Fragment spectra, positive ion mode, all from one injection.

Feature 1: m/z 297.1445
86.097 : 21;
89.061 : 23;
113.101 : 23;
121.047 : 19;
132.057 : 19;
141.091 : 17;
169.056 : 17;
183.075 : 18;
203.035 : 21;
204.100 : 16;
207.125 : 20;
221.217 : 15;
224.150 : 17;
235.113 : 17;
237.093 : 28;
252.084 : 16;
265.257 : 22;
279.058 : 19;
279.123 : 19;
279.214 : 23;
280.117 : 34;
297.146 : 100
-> Precursor loses NH3 to 280.117. By mass alone: 89.061 C4H9O2+, 86.097 C5H12N+. Commonly read as 89.061 (polyethylene glycol unit), 86.097 (leucine or isoleucine immonium), though other structures fit. Formula: undetermined. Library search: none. tR 0.9 min.

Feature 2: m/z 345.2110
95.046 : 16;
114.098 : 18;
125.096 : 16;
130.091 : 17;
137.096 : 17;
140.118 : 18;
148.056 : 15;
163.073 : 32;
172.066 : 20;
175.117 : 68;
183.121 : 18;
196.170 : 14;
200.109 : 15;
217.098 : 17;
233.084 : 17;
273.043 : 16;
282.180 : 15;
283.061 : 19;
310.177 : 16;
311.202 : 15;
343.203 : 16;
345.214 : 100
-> Precursor loses H2O + NH3 to 310.177. Formula: undetermined. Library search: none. tR 1.9 min.

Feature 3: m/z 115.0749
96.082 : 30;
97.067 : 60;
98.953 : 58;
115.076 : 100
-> Likely formula C6H10O2 ([M+H]+, ion C6H11O2+). tR 1.9 min.

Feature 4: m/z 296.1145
108.997 : 29 <C2H5O3S+>;
117.055 : 15 <C5H9O3+>;
123.042 : 11;
136.002 : 26;
147.077 : 17;
156.126 : 16;
163.021 : 11 <C9H7OS+>;
163.131 : 15;
165.090 : 11 <C10H13O2+>;
182.011 : 100 <C4H8NO5S+>;
182.036 : 18;
192.094 : 12;
194.084 : 18 <C7H16NO3S+>;
249.074 : 14;
250.112 : 29 <C10H20NO4S+>;
251.140 : 10;
252.154 : 12;
257.067 : 12;
261.099 : 12;
272.175 : 17;
277.115 : 13;
277.126 : 13
-> Likely formula C11H21NO6S ([M+H]+, ion C11H22NO6S+). Likely class: Carboxylic acids and derivatives. This scan alone may not settle the call. tR 2.0 min.
Structure candidates for C11H21NO6S [M+H]+, most likely first: CCCCCC(=O)CC(NCCS(=O)(=O)O)C(=O)O (in silico): 0.15; something else: 0.85

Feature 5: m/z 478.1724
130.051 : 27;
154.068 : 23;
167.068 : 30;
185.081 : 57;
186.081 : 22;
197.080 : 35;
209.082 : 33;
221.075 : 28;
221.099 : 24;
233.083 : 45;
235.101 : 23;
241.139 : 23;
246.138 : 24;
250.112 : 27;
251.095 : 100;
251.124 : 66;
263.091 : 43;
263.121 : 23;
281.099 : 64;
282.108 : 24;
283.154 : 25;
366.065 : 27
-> Precursor loses C12H20O10 to 154.068. Formula: undetermined. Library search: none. tR 2.2 min.

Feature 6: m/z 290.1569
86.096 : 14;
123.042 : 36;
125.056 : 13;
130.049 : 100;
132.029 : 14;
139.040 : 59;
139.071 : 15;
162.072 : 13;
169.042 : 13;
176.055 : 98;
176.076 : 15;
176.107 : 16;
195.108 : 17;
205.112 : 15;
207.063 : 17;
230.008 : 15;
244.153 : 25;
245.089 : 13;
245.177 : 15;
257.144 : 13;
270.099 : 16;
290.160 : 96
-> Precursor loses CH2O2 to 244.153. By mass alone: 86.096 C5H12N+. Formula: undetermined. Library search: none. tR 2.4 min.

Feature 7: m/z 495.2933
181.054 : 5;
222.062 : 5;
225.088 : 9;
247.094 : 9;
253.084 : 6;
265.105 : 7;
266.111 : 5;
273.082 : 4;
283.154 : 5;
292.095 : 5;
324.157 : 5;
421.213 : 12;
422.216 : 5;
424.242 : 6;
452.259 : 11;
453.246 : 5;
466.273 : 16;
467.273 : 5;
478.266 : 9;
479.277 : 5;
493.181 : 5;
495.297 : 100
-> Precursor loses NH3 to 478.266, C3H6 to 453.246. Formula candidates: C28H39N4O4+ 0.12. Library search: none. tR 2.4 min.

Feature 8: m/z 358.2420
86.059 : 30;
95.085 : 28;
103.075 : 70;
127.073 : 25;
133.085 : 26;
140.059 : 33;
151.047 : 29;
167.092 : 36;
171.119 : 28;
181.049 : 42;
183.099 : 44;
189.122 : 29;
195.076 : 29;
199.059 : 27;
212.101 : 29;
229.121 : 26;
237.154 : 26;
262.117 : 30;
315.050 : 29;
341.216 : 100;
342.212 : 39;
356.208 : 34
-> Precursor loses NH3 to 341.216. By mass alone: 86.059 C4H8NO+. Formula: undetermined. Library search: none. tR 2.7 min.

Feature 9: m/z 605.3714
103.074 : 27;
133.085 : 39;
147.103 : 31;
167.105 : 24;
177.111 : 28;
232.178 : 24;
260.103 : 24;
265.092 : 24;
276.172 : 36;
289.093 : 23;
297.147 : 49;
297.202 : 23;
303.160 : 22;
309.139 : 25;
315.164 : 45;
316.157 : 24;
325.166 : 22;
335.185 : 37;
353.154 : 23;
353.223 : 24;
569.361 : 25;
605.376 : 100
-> Best ion formula, uncertain: C27H57O14+. This scan alone may not settle the call. tR 3.2 min.

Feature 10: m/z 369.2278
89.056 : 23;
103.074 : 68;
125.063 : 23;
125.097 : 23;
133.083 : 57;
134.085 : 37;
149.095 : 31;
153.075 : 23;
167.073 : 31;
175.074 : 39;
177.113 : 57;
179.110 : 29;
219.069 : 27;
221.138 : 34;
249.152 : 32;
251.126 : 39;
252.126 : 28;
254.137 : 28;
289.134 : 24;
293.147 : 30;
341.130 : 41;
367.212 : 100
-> Best ion formula, uncertain: C20H33O6+. This ion alone may not settle the call. Much of the strong signal is not assigned to this ion. tR 3.4 min.

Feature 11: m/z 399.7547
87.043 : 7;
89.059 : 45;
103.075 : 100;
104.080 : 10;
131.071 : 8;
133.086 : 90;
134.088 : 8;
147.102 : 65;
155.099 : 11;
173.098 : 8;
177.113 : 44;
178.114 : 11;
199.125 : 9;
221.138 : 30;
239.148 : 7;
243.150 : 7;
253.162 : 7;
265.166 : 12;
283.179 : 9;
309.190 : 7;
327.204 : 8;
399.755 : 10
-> By mass alone: 89.059 C4H9O2+, 87.043 C4H7O2+. Commonly read as 89.059 (polyethylene glycol unit), though other structures fit. Formula: undetermined. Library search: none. tR 3.4 min.

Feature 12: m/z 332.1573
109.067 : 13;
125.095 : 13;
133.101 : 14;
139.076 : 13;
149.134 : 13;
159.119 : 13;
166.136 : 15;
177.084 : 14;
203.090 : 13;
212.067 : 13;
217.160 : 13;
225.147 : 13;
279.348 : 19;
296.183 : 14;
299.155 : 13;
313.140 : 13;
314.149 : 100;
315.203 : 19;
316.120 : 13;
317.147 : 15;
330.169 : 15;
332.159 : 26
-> Precursor loses H2O to 314.149, HCl to 296.183. By mass alone: 149.134 C11H17+. Formula: undetermined. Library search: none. tR 3.7 min.

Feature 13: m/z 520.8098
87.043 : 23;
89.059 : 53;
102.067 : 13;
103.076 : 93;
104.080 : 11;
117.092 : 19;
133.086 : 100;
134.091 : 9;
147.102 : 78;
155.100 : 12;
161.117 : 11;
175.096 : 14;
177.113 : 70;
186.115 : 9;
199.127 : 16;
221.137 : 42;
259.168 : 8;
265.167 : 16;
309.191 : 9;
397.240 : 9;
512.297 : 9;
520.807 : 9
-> By mass alone: 89.059 C4H9O2+, 87.043 C4H7O2+. Commonly read as 89.059 (polyethylene glycol unit), though other structures fit. Formula: undetermined. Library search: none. tR 3.7 min.

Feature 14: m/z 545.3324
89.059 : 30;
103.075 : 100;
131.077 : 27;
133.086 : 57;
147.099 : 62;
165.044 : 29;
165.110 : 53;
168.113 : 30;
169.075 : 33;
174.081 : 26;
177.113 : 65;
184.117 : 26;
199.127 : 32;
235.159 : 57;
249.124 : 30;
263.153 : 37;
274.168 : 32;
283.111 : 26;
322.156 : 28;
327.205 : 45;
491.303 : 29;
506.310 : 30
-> Precursor loses 3 H2O to 491.303. By mass alone: 89.059 C4H9O2+. Commonly read as 89.059 (polyethylene glycol unit), though other structures fit. Formula: undetermined. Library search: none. tR 3.8 min.

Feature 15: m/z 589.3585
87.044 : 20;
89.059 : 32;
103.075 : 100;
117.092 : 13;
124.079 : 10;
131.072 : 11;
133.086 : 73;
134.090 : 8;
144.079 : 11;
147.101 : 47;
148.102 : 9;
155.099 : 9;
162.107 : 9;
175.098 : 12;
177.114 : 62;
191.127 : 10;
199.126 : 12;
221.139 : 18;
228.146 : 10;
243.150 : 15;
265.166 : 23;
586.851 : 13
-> By mass alone: 89.059 C4H9O2+, 87.044 C4H7O2+. Commonly read as 89.059 (polyethylene glycol unit), though other structures fit. Formula: undetermined. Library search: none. tR 3.8 min.

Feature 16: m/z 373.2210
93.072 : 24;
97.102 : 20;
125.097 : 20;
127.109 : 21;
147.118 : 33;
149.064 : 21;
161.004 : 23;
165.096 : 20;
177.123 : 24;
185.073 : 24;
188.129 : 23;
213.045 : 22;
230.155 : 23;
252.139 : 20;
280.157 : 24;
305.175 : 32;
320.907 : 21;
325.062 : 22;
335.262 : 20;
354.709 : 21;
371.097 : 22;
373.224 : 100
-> Ion formula C19H33O7+; adduct and structure open. This ion alone may not settle the call. Much of the strong signal is not assigned to this ion. tR 3.9 min.

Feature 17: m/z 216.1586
90.054 : 100 <C3H8NO2+>;
90.088 : 11;
91.056 : 12;
92.064 : 9;
126.103 : 9;
127.113 : 12 <C8H15O+>;
133.105 : 7;
135.068 : 8;
138.100 : 7;
151.123 : 6;
151.140 : 5;
160.055 : 10;
170.156 : 6 <C10H20NO+>;
171.098 : 8;
171.142 : 9;
172.136 : 6;
175.093 : 7;
179.130 : 11;
180.098 : 6;
199.042 : 10;
203.114 : 5;
216.159 : 45 <C11H22NO3+ (precursor)>
-> Likely formula C11H21NO3 ([M+H]+, ion C11H22NO3+). Likely class: Carboxylic acids and derivatives. tR 4.2 min.

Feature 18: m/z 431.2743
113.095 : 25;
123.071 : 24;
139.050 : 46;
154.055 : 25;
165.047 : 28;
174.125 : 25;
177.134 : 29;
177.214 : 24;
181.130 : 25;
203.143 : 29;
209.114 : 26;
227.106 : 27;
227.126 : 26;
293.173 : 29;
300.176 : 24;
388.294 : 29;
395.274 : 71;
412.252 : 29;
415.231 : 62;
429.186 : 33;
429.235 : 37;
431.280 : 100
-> Ion formula C24H40NaO5+; adduct and structure open. This ion alone may not settle the call. tR 4.4 min.

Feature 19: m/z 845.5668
133.089 : 5;
162.059 : 5 <C6H12NO2S+>;
183.172 : 8;
223.099 : 5;
239.932 : 5;
240.233 : 100 <C15H30NO+>;
240.272 : 7;
241.236 : 30;
262.207 : 11;
308.272 : 6 <C18H34N3O+>;
343.296 : 58;
344.300 : 28;
365.277 : 15;
366.282 : 6;
423.208 : 5;
423.285 : 13;
424.291 : 6;
425.283 : 6;
468.242 : 6;
509.086 : 5;
670.447 : 5;
845.575 : 25 <C40H85N4O10S2+ (precursor)>
-> Tentatively CCCCCCCCCCCC(=O)NCCC[N+](C)(C)CC(O)CS(=O)(=O)[O-] or a related isomer (C20H42N2O5S, [2M+H]+). This ion alone may not settle the call. tR 4.6 min.

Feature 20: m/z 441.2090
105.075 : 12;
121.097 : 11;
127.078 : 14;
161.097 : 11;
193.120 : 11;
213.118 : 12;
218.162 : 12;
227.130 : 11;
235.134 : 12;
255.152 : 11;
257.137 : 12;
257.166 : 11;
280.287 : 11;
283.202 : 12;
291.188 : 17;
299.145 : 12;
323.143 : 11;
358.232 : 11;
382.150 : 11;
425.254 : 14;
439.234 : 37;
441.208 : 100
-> Best ion formula, uncertain: C20H34NaO9+. The call may need more than this one scan. tR 4.6 min.

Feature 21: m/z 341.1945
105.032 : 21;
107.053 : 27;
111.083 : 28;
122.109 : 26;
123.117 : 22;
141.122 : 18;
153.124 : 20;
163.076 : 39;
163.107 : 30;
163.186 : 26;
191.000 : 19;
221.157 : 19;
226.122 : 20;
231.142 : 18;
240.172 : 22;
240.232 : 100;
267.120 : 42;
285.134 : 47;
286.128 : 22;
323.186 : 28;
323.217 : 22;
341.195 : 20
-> Precursor loses H2O to 323.186, C4H8 to 285.134. Formula: undetermined. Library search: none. tR 5.0 min.

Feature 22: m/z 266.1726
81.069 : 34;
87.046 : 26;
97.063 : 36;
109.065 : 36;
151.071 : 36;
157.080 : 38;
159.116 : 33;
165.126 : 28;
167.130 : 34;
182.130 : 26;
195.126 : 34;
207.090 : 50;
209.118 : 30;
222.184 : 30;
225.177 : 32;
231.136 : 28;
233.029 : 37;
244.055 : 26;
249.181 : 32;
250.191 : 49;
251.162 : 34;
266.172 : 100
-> Best ion formula, uncertain: C13H25NNaO3+. This ion alone may not settle the call. tR 5.0 min.

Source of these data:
Source: Homo sapiens
Instrument: maXis
Study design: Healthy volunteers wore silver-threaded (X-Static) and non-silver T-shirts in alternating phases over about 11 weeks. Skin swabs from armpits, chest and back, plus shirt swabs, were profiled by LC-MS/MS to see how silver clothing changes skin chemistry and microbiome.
Material: skin swab, chest
Time: Week 12
Clinical group: healthy
Method: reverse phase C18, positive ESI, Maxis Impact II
Study: Lululemon clothes study
